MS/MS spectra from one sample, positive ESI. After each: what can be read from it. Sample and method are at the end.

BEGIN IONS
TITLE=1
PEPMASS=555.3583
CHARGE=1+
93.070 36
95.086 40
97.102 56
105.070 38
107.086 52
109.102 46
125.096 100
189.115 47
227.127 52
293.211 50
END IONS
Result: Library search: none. Formula candidates: C36H47N2O3+ 0.29. By mass alone: 125.096 C8H13O+, 107.086 C8H11+, 97.102 C7H13+. Observed at 285 s.

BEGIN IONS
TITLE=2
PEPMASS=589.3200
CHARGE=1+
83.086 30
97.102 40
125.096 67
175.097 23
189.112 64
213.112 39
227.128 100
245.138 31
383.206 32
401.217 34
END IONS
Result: Ion formula probably C29H49O12+. Observed at 286 s.

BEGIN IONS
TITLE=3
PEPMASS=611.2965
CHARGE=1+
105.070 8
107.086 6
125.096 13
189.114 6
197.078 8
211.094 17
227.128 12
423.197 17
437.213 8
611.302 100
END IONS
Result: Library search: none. No confident formula. By mass alone: 125.096 C8H13O+, 107.086 C8H11+, 105.070 C8H9+. Observed at 287 s.

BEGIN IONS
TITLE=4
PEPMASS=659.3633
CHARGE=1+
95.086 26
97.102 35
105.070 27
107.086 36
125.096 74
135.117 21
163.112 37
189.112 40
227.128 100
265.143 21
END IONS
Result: Ion formula probably C31H56NaO13+. The call may need more than this one scan. (p = 0.66). Observed at 286 s.

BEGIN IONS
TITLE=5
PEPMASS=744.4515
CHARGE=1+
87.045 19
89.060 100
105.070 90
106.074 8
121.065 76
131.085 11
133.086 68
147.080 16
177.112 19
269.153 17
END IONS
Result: C38H66NO13+; most likely C38H62O13 as [M+NH4]+. No structure assigned. (p = 0.89). Observed at 292 s.

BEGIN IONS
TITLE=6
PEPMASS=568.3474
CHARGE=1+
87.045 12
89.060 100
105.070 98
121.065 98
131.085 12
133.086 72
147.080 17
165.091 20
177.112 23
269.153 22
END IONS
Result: C30H50NO9+; most likely C30H46O9 as [M+NH4]+. No structure assigned. (p = 0.88). Observed at 294 s.
Ranked candidates for C30H46O9 [M+NH4]+: CC(c1ccccc1)c1ccc(OCCOCCOCCOCCOCCOCCOCCOCCO)cc1 (in silico): 10%; none of these: 90%

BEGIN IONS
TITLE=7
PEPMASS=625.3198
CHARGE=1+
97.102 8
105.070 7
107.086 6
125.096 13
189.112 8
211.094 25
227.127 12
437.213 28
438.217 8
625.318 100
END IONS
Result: Ion formula probably C30H50NaO12+. Observed at 295 s.

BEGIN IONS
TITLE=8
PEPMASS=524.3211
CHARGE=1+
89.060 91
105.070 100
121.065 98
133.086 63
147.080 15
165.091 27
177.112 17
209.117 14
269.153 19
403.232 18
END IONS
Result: Main product ions: 403.232 C20H35O8+, 269.153 C18H21O2+, 165.091 C10H13O2+, 147.080 C10H11O+, 121.065 C8H9O+, 105.070 C8H9+. Ion formula probably C28H46NO8+. (p = 0.57). Observed at 294 s.

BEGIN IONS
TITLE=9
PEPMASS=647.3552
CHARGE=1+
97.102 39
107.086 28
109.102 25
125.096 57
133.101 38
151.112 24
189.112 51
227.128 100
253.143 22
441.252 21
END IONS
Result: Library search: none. No confident formula. By mass alone: 133.101 C10H13+, 125.096 C8H13O+, 97.102 C7H13+. Observed at 284 s.

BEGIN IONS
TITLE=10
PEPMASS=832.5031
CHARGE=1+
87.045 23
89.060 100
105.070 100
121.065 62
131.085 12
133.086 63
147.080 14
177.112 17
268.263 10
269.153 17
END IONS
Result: Peaks explained: 269.153 C18H21O2+, 133.086 C6H13O3+, 121.065 C8H9O+, 105.070 C8H9+, 89.060 C4H9O2+, 87.045 C4H7O2+. C42H74NO15+; most likely C42H70O15 as [M+NH4]+. No structure assigned. (p = 0.82). Observed at 291 s.

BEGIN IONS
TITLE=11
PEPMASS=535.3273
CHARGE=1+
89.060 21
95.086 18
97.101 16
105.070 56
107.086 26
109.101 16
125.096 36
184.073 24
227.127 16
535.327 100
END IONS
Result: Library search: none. No confident formula. By mass alone: 125.096 C8H13O+, 107.086 C8H11+, 105.070 C8H9+. Observed at 286 s.

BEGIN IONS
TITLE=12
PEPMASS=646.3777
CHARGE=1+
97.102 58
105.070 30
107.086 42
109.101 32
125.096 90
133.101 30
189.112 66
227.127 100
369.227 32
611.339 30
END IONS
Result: Ion formula probably C32H56NO12+. Another ion of the same compound would help confirm this. (p = 0.69). Observed at 297 s.

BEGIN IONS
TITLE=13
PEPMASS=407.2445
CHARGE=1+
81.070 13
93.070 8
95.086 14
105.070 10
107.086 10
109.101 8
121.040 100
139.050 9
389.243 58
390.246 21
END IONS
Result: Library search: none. No confident formula. By mass alone: 107.086 C8H11+, 95.086 C7H11+, 81.070 C6H9+. Observed at 287 s.

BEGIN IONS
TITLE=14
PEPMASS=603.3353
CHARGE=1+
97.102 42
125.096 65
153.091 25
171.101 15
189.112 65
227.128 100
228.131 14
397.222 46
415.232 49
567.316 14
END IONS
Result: Ion formula probably C30H51O12+. Observed at 294 s.

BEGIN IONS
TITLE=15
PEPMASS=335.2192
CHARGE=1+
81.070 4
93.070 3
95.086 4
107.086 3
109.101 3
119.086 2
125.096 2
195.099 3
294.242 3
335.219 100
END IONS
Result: Fragment formulas: 95.086 C7H11+, 81.070 C6H9+. A weak lead: FA 18:2;O2, C18H32O4, [M+Na]+. (p = 0.53). Observed at 296 s.

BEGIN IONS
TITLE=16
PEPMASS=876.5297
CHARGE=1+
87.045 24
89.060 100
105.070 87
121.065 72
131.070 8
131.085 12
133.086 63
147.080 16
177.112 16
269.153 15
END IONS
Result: C44H78NO16+; most likely C44H74O16 as [M+NH4]+. No structure assigned. (p = 0.75). Observed at 292 s.

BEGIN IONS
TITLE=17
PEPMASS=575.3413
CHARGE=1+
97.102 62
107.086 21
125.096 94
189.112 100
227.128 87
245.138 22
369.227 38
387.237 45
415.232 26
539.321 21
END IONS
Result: Main product ions: 387.237 C20H35O7+, 369.227 C20H33O6+, 227.128 C12H19O4+, 189.112 C9H17O4+, 125.096 C8H13O+, 97.102 C7H13+. Ion formula probably C29H51O11+. Observed at 290 s.

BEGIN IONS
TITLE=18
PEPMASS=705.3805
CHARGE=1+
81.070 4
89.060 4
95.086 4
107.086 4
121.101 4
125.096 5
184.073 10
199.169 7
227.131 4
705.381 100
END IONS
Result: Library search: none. No confident formula. By mass alone: 125.096 C8H13O+, 95.086 C7H11+, 89.060 C4H9O2+. Often a marker: 89.060 (polyethylene glycol unit); isomers are possible. Observed at 295 s.

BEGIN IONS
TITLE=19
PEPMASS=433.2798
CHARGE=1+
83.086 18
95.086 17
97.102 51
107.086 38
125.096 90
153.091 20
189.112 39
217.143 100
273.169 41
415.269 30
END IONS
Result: Ion formula probably C22H41O8+. (p = 0.88). Observed at 285 s.

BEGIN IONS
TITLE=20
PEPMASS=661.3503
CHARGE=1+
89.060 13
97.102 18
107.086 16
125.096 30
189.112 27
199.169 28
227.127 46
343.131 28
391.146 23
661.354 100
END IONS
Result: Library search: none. No confident formula. By mass alone: 125.096 C8H13O+, 107.086 C8H11+, 97.102 C7H13+. Observed at 295 s.

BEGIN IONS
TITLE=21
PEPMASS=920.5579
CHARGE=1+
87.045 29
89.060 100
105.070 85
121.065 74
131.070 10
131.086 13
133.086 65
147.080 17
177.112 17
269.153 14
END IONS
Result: C46H82NO17+; most likely C46H78O17 as [M+NH4]+. No structure assigned. (p = 0.78). Observed at 293 s.

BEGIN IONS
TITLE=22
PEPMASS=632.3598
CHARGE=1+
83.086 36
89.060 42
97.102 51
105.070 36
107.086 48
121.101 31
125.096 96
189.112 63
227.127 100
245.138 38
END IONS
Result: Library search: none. No confident formula. By mass alone: 125.096 C8H13O+, 107.086 C8H11+, 97.102 C7H13+. Observed at 289 s.

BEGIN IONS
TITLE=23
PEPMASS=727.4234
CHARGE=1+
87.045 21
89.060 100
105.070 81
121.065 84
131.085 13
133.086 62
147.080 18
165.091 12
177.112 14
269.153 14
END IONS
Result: Ion formula probably C38H63O13+. Another ion of the same compound would help confirm this. (p = 0.53). Observed at 294 s.

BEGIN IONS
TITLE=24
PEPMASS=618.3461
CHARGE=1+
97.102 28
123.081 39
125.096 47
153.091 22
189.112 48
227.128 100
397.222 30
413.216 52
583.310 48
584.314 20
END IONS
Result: Ion formula probably C30H52NO12+. Another ion of the same compound would help confirm this. (p = 0.50). Observed at 288 s.

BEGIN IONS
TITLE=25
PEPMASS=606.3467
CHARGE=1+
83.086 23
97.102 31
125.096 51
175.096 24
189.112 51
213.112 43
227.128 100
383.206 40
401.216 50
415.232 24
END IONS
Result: Peaks explained: 227.128 C12H19O4+, 125.096 C8H13O+. Ion formula probably C29H52NO12+. Observed at 285 s.

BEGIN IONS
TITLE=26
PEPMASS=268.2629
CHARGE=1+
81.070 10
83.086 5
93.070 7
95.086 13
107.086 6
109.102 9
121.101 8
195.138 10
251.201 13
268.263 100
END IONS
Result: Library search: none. No confident formula. By mass alone: 109.102 C8H13+, 95.086 C7H11+, 81.070 C6H9+. Observed at 298 s.

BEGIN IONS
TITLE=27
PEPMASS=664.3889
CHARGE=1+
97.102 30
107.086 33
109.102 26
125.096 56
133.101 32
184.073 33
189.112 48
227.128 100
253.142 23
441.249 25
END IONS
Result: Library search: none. Formula candidates: C32H58NO13+ 0.42. By mass alone: 133.101 C10H13+, 125.096 C8H13O+, 107.086 C8H11+. Observed at 286 s.

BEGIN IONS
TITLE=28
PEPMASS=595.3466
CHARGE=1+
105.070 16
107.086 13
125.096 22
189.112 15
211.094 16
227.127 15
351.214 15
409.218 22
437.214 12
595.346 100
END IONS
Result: Peaks explained: 227.127 C12H19O4+, 211.094 C9H16NaO4+, 125.096 C8H13O+, 105.070 C8H9+. Ion formula probably C30H52NaO10+. Observed at 287 s.

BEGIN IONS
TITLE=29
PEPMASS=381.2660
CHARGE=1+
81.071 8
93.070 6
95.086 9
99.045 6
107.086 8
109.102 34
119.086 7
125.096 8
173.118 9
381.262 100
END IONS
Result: Ion formula probably C22H37O5+. (p = 0.64). Observed at 286 s.

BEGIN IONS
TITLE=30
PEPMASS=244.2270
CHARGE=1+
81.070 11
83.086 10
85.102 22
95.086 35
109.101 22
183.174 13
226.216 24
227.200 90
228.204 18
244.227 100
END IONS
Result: Fragment formulas: 227.200 C14H27O2+, 95.086 C7H11+. Tentatively N-lauroylethanolamine, CCCCCCCCCCCC(=O)NCCO or a related isomer (C14H29NO2, [M+H]+). (p = 0.52). Observed at 297 s.
Ranked candidates for C14H29NO2 [M+H]+: N-lauroylethanolamine, CCCCCCCCCCCC(=O)NCCO: 52%; N-(3-hydroxypropyl)undecanamide, CCCCCCCCCCC(=O)NCCCO: 11%; 2-aminoethyl dodecanoate, CCCCCCCCCCCC(=O)OCCN: 5%; none of these: 32%

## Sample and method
Listed for the study as a whole: Homo sapiens, environmental samples
Mass spectrometer: Orbitrap (Q-Exactive)
Study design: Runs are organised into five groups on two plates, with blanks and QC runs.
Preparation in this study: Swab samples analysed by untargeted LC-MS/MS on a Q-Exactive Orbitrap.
Run details: material: swab
